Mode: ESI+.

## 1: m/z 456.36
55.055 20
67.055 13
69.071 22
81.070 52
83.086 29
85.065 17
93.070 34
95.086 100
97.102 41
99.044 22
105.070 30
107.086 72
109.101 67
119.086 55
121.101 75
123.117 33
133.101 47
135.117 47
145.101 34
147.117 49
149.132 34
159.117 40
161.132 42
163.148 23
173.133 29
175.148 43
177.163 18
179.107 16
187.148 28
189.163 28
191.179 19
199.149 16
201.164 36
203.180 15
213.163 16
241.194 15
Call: By mass alone: 173.133 C13H17+, 163.148 C12H19+, 161.132 C12H17+, 159.117 C12H15+, 149.132 C11H17+, 147.117 C11H15+, 145.101 C11H13+, 123.117 C9H15+, 119.086 C9H11+, 109.101 C8H13+, 107.086 C8H11+, 105.070 C8H9+, 99.044 C5H7O2+, 97.102 C7H13+, 95.086 C7H11+, 93.070 C7H9+, 85.065 C5H9O+, 83.086 C6H11+, 81.070 C6H9+, 69.071 C5H9+, 67.055 C5H7+, 55.055 C4H7+. No formula scored well. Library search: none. tR 300 s.

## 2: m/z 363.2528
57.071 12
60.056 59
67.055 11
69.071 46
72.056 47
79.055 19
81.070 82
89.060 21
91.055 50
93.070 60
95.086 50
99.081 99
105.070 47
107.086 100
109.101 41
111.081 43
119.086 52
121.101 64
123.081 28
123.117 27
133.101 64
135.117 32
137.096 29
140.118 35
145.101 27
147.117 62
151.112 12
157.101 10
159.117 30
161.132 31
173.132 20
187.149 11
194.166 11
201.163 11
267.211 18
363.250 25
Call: By mass alone: 161.132 C12H17+, 159.117 C12H15+, 151.112 C10H15O+, 147.117 C11H15+, 145.101 C11H13+, 140.118 C7H14N3+, 137.096 C9H13O+, 123.117 C9H15+, 123.081 C8H11O+, 119.086 C9H11+, 111.081 C7H11O+, 109.101 C8H13+, 107.086 C8H11+, 105.070 C8H9+, 99.081 C6H11O+, 95.086 C7H11+, 93.070 C7H9+, 91.055 C7H7+, 89.060 C4H9O2+, 81.070 C6H9+, 79.055 C6H7+, 67.055 C5H7+. No formula scored well. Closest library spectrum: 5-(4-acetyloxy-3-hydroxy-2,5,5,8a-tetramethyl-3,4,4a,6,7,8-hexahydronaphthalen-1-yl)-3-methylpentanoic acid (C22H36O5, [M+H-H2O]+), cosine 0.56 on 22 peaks; too weak to name it. tR 301 s.

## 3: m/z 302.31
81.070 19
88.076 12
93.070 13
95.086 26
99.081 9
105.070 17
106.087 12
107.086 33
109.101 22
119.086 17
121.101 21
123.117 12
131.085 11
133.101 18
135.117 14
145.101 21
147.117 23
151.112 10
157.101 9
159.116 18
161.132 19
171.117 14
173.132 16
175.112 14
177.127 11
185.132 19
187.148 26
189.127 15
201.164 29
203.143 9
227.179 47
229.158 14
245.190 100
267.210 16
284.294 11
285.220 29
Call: By mass alone: 99.081 C6H11O+, 95.086 C7H11+, 93.070 C7H9+, 88.076 C4H10NO+, 81.070 C6H9+. No formula scored well. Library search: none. tR 302 s.

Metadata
Organism or sample type: Euphorbiaceae
MS platform: Q-Exactive Plus
Study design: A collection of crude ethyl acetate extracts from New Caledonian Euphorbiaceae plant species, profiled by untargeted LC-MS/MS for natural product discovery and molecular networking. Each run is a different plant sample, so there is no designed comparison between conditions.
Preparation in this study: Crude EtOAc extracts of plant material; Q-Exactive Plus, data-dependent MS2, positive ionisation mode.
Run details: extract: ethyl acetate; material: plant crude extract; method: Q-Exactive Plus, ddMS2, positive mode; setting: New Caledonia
Data set: New Caledonian Euphorbiaceae part1
Tags: euphorbiaceae, new-caledonia
Accession: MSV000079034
